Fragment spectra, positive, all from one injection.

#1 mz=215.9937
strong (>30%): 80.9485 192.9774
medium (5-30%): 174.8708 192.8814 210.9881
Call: Likely inorganic or metal-containing ion. Confidence 0.80. RT 37 s.

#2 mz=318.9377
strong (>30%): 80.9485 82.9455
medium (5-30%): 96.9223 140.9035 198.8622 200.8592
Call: Likely inorganic or metal-containing ion. Confidence 0.80. RT 38 s.

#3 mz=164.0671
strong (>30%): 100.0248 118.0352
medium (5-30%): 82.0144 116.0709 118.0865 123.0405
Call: Probably not a sample metabolite as such: magnesium adduct ion, MgC6H10N3O+. Confidence 0.56. RT 38 s.

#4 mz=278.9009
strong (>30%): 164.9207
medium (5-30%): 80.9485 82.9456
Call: Likely inorganic or metal-containing ion. Confidence 0.80. RT 39 s.

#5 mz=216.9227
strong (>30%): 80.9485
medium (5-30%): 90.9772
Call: Probably not a sample metabolite as such: salt cluster ion, C2O2ClF3Na3+. Confidence 0.97. RT 39 s.

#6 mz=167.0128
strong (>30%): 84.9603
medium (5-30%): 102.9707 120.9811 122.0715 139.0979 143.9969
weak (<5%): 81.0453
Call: Likely inorganic or metal-containing ion. Confidence 0.80. RT 39 s.

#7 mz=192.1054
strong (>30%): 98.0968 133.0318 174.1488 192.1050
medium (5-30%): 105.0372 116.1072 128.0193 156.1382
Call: Ion formula probably C8H18NO2S+. RT 42 s.

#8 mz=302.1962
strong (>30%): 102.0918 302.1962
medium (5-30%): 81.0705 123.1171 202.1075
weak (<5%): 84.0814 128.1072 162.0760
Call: Tentatively CC1(C)CC(OC(=O)CCC(=O)O)CC(C)(C)N1CCO or a related isomer (C15H27NO5, [M+H]+). Confidence 0.51. RT 42 s.
Possible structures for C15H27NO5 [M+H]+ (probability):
- CC1(C)CC(O)CC(C)(C)N1CCOC(=O)CCC(=O)O 0.30
- CC1(C)CC(OC(=O)CCC(=O)O)CC(C)(C)N1CCO 0.30
- not listed 0.40
Assigned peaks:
- 81.0705 C6H9+
- 84.0814 C5H10N+
- 102.0918 C5H12NO+
- 123.1171 C9H15+
- 128.1072 C7H14NO+
- 162.0760 C6H12NO4+
- 202.1075 C9H16NO4+
- 302.1962 precursor

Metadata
Species: Pseudo-nitzschia delicatissima
MS platform: Q Exactive
Study design: Non-targeted metabolomics of cell extracts from several Pseudo-nitzschia diatom species, compared with standards of domoic acid related compounds. The design compares species, with one extract per species.
Material: cell extract
Extract: 20% methanol
Method: Q Exactive, positive mode, top5 DDA
Data set: Pseudonitzschia Cell Extracts 191228
Keywords: Pseudo-Nitzschia, Metabolomics, GNPS
Accession: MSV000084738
